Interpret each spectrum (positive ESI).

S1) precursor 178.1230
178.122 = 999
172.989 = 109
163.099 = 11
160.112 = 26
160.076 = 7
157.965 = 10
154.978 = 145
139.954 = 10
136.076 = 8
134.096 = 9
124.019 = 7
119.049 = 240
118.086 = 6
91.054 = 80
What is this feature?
Best ion formula, uncertain: C11H16NO+. Observed at 0.7 min.
Peak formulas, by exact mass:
- m/z 178.122 C11H16NO+ (precursor)
- m/z 160.112 C11H14N+ (H2O lost)
- m/z 119.049 C8H7O+ (C3H9N lost)
- m/z 91.054 C7H7+ (C4H9NO lost)

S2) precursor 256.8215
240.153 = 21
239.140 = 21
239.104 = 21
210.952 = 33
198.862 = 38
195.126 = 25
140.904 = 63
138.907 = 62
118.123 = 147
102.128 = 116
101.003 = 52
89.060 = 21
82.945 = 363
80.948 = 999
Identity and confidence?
Reads as inorganic or metal-containing ion. Observed at 0.7 min.

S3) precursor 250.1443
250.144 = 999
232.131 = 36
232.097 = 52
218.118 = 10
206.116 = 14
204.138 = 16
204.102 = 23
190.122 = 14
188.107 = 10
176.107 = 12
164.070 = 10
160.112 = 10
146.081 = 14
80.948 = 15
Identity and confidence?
The ion is C14H20NO3+. Observed at 0.7 min.
Peak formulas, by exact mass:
- m/z 250.144 C14H20NO3+ (precursor)
- m/z 218.118 C13H16NO2+ (CH4O lost)
- m/z 204.138 C13H18NO+ (CH2O2 lost)
- m/z 204.102 C12H14NO2+ (C2H6O lost)
- m/z 190.122 C12H16NO+ (C2H4O2 lost)
- m/z 188.107 C12H14NO+ (C2H6O2 lost)
- m/z 176.107 C11H14NO+ (C3H6O2 lost)
- m/z 164.070 C9H10NO2+ (C5H10O lost)
- m/z 160.112 C11H14N+ (C3H6O3 lost)
- m/z 146.081 C6H12NO3+ (C8H8 lost)

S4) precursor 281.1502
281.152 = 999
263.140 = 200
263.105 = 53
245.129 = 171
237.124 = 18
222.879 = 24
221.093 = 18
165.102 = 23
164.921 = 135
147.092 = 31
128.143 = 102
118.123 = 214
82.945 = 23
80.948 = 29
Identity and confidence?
Mass differences fit H2O to 263.140, 2 H2O to 245.129. Low-mass fragments fit 165.102 C9H13N2O+, 147.092 C9H11N2+, 128.143 C8H18N+, 118.123 C6H16NO+. Observed at 0.7 min.

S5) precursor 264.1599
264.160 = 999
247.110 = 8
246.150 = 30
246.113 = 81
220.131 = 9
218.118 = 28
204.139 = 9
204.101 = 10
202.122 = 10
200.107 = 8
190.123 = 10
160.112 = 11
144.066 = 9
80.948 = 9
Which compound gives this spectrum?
The ion is C15H22NO3+. Observed at 0.7 min.
Peak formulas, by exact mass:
- m/z 264.160 C15H22NO3+ (precursor)
- m/z 246.150 C15H20NO2+ (H2O lost)
- m/z 218.118 C13H16NO2+ (C2H6O lost)
- m/z 204.139 C13H18NO+ (C2H4O2 lost)
- m/z 204.101 C12H14NO2+ (C3H8O lost)
- m/z 202.122 C13H16NO+ (C2H6O2 lost)
- m/z 200.107 C13H14NO+ (C2H8O2 lost)
- m/z 190.123 C12H16NO+ (C3H6O2 lost)
- m/z 160.112 C11H14N+ (C4H8O3 lost)
- m/z 144.066 C6H10NO3+ (C9H12 lost)

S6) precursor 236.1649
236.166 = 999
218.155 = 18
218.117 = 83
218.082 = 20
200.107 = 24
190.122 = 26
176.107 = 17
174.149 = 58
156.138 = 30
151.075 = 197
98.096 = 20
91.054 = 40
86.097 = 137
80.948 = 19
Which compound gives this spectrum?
Likely formula C14H21NO2 ([M+H]+, ion C14H22NO2+). Observed at 0.7 min.
Peak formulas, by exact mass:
- m/z 236.166 C14H22NO2+ (precursor)
- m/z 190.122 C12H16NO+ (C2H6O lost)
- m/z 176.107 C11H14NO+ (C3H8O lost)
- m/z 156.138 C9H18NO+ (C5H4O lost)
- m/z 151.075 C9H11O2+ (C5H11N lost)
- m/z 98.096 C6H12N+ (C8H10O2 lost)
- m/z 91.054 C7H7+ (C7H15NO2 lost)
- m/z 86.097 C5H12N+ (C9H10O2 lost)

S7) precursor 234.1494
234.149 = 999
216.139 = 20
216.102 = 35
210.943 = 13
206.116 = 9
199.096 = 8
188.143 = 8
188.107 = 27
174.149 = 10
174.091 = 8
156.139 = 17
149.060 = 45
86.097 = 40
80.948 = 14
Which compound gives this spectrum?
Best ion formula, uncertain: C14H20NO2+. Observed at 0.7 min.
Peak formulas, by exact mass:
- m/z 234.149 C14H20NO2+ (precursor)
- m/z 216.139 C14H18NO+ (H2O lost)
- m/z 188.143 C13H18N+ (CH2O2 lost)
- m/z 188.107 C12H14NO+ (C2H6O lost)
- m/z 174.091 C11H12NO+ (C3H8O lost)
- m/z 149.060 C9H9O2+ (C5H11N lost)
- m/z 86.097 C5H12N+ (C9H8O2 lost)

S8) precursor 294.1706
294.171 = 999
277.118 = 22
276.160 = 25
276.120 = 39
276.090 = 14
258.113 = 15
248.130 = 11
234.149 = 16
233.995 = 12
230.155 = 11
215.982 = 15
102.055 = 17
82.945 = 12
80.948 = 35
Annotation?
The ion is C16H24NO4+. A better scan would help confirm this. Observed at 0.7 min.

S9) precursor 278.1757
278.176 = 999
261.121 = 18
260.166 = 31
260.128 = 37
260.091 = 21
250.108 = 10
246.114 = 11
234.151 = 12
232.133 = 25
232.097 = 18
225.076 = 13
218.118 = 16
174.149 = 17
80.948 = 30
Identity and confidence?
Best ion formula, uncertain: C16H24NO3+. A better scan would help confirm this. Observed at 0.7 min.

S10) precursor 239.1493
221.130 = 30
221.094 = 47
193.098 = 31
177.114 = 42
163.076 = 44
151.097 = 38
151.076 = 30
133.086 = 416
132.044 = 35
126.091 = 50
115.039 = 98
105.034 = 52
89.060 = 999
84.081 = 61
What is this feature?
[M+H]+ of C10H22O6, probably pentaethylene glycol, OCCOCCOCCOCCOCCO. Likely class: Organooxygen compounds. Observed at 0.7 min.
Peak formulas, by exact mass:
- m/z 133.086 C6H13O3+ (piece *CCOCCOCCO)
- m/z 115.039 C5H7O3+ (C5H16O3 lost)
- m/z 105.034 C7H5O+ (C3H18O5 lost)
- m/z 89.060 C4H9O2+ (piece *CCOCCO)
Ranked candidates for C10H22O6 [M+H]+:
- pentaethylene glycol, OCCOCCOCCOCCOCCO 83%
- none of these 17%

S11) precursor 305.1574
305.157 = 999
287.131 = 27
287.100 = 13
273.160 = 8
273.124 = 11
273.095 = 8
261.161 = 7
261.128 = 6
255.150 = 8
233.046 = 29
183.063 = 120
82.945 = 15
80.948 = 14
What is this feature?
The ion is C12H26NaO7+. A better scan would help confirm this. Observed at 0.7 min.

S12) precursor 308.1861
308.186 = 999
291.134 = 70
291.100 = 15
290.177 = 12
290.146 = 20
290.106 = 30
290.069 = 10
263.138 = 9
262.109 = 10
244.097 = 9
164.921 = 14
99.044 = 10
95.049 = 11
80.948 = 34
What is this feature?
Best ion formula, uncertain: C17H26NO4+. Observed at 0.7 min.

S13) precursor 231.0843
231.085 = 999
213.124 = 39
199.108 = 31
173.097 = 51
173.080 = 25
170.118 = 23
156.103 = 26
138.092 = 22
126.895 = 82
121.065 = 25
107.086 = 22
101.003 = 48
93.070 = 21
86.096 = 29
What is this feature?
Low-mass fragments fit 107.086 C8H11+, 93.070 C7H9+. Observed at 0.7 min.

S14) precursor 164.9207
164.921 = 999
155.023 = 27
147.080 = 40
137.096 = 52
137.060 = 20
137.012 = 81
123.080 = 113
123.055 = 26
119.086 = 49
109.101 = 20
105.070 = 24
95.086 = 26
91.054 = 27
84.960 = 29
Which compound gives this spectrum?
No confident match or formula. Observed at 0.7 min.

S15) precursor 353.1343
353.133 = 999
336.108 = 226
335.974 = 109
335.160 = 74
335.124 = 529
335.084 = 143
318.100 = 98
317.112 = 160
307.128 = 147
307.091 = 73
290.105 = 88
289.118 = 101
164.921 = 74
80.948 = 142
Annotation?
Best ion formula, uncertain: C16H21N2O7+. Observed at 0.7 min.
Peak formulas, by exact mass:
- m/z 353.133 C16H21N2O7+ (precursor)
- m/z 336.108 C16H18NO7+ (NH3 lost)
- m/z 335.124 C16H19N2O6+ (H2O lost)
- m/z 317.112 C16H17N2O5+ (2 H2O lost)
- m/z 307.128 C15H19N2O5+ (CH2O2 lost)
- m/z 289.118 C15H17N2O4+ (CH2O2 + H2O lost)

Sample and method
Source given for the study: environmental samples
Mass spectrometer: Q Exactive
Preparation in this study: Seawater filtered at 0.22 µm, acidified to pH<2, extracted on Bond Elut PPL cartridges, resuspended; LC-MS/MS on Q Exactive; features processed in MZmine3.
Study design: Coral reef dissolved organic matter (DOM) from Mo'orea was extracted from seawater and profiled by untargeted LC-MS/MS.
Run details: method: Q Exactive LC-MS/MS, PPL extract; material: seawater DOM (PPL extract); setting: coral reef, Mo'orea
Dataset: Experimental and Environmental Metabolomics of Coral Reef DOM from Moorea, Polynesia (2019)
